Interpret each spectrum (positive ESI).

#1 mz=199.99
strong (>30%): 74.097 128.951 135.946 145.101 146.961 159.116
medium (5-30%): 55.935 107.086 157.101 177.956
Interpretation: Probably not a sample metabolite as such: iron adduct ion, FeC4H13O3Cl+. Retention time: 3.5 min.

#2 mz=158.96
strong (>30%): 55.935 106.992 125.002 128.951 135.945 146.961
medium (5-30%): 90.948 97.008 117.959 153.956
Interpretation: Reads as inorganic or metal-containing ion. Retention time: 3.5 min.

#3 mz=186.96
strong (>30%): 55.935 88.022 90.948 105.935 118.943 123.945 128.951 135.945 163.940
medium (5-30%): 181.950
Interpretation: Reads as inorganic or metal-containing ion. Retention time: 3.5 min.

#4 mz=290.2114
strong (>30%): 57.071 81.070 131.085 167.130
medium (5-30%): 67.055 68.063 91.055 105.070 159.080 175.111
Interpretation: By mass alone: 131.085 C10H11+, 105.070 C8H9+, 91.055 C7H7+, 81.070 C6H9+, 67.055 C5H7+, 57.071 C4H9+. No confident formula. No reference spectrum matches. Retention time: 3.5 min.

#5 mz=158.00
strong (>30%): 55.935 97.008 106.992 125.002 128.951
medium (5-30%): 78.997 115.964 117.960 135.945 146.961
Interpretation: Reads as inorganic or metal-containing ion. Retention time: 3.5 min.

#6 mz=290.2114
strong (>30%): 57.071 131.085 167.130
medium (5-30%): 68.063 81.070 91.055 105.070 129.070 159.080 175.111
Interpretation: By mass alone: 131.085 C10H11+, 129.070 C10H9+, 105.070 C8H9+, 91.055 C7H7+, 81.070 C6H9+, 57.071 C4H9+. No confident formula. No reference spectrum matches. Retention time: 3.6 min.

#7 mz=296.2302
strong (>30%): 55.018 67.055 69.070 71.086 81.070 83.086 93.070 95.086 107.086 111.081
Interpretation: A weak lead: FA 18:3;O, C18H30O3, [M+H]+. What was isolated is the M+1 isotope of that ion. Retention time: 3.6 min.

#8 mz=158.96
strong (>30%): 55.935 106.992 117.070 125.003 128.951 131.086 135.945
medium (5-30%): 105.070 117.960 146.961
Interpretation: Reads as inorganic or metal-containing ion. Retention time: 3.6 min.

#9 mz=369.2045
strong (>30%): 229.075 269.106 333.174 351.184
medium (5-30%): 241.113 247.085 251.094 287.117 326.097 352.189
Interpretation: No confident formula. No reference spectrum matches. Retention time: 3.6 min.

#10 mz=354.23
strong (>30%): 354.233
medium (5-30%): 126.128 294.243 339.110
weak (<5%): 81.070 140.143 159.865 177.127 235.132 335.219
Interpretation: By mass alone: 126.128 C8H16N+, 81.070 C6H9+. No confident formula. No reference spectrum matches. Retention time: 3.6 min.

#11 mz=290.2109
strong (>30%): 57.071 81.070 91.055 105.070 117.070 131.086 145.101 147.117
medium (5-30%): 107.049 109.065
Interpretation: By mass alone: 147.117 C11H15+, 145.101 C11H13+, 131.086 C10H11+, 117.070 C9H9+, 109.065 C7H9O+, 107.049 C7H7O+, 105.070 C8H9+, 91.055 C7H7+, 81.070 C6H9+, 57.071 C4H9+. No confident formula. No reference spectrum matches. Retention time: 3.6 min.

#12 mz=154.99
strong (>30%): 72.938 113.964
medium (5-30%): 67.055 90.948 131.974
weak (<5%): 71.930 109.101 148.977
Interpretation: Reads as inorganic or metal-containing ion. Retention time: 3.6 min.

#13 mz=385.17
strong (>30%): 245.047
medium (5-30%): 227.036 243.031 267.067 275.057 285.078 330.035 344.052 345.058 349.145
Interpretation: Probably not a sample metabolite as such: iron adduct ion, FeC18H33O5+. Retention time: 3.6 min.

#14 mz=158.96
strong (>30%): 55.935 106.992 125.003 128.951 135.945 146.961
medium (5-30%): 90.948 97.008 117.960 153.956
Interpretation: Reads as inorganic or metal-containing ion. Retention time: 3.6 min.

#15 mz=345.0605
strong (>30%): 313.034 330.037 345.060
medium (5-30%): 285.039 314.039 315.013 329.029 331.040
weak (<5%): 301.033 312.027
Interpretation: No confident formula. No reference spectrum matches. Retention time: 3.6 min.

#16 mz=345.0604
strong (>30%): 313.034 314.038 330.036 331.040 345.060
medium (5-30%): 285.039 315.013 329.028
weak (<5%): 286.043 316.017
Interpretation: No confident formula. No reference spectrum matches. Retention time: 3.6 min.

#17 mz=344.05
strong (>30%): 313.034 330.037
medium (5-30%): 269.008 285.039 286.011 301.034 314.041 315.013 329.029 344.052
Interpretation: No confident formula. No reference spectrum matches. Retention time: 3.7 min.

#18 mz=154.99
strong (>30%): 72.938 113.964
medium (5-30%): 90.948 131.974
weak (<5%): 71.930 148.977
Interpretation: Reads as inorganic or metal-containing ion. Retention time: 3.7 min.

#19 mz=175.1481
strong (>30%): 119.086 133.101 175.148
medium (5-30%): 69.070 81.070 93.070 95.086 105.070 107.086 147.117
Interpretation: By mass alone: 147.117 C11H15+, 133.101 C10H13+, 119.086 C9H11+, 107.086 C8H11+, 105.070 C8H9+, 95.086 C7H11+, 93.070 C7H9+, 81.070 C6H9+, 69.070 C5H9+. No confident formula. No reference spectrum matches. Retention time: 3.7 min.

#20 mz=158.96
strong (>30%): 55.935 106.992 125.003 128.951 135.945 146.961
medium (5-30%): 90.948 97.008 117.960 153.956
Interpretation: Reads as inorganic or metal-containing ion. Retention time: 3.7 min.

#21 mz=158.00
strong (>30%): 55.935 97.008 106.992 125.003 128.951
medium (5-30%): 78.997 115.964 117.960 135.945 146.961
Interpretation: Reads as inorganic or metal-containing ion. Retention time: 3.7 min.

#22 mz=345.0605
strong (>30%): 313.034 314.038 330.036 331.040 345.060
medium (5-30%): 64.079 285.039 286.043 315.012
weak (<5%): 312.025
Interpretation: No confident formula. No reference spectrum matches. Retention time: 3.7 min.

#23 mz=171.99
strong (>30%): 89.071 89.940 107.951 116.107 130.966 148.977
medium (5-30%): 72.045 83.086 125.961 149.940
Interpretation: Reads as inorganic or metal-containing ion. Retention time: 3.7 min.

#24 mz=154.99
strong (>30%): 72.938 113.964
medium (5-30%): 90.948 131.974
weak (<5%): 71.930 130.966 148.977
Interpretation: Reads as inorganic or metal-containing ion. Retention time: 3.7 min.

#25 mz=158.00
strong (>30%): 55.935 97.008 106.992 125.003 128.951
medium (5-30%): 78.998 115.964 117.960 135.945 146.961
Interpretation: Reads as inorganic or metal-containing ion. Retention time: 3.8 min.

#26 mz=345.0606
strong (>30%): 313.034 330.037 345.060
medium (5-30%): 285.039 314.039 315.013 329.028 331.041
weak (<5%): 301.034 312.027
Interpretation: No confident formula. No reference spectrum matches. Retention time: 3.8 min.

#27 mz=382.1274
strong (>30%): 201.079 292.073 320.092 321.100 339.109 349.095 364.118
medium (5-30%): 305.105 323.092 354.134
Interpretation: No confident formula. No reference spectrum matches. Retention time: 3.8 min.

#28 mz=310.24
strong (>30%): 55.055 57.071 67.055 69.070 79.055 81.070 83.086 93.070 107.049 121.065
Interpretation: By mass alone: 107.049 C7H7O+, 93.070 C7H9+, 83.086 C6H11+, 81.070 C6H9+, 79.055 C6H7+, 69.070 C5H9+, 67.055 C5H7+, 55.055 C4H7+. No confident formula. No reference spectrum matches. Retention time: 3.8 min.

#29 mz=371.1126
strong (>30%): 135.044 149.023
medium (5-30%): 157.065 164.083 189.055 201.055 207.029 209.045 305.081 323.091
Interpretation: No confident formula. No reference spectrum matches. Retention time: 3.8 min.

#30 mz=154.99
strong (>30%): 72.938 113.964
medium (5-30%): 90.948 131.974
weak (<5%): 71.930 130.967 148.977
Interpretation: Reads as inorganic or metal-containing ion. Retention time: 3.8 min.

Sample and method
Sample origin: Euphorbiaceae
MS platform: Q-Exactive Plus
Preparation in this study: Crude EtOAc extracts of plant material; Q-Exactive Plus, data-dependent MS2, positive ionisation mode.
Sample: setting: New Caledonia; extract: ethyl acetate; material: plant crude extract; method: Q-Exactive Plus, ddMS2, positive mode
Project: New Caledonian Euphorbiaceae part1
Keywords: euphorbiaceae, new-caledonia
Accession: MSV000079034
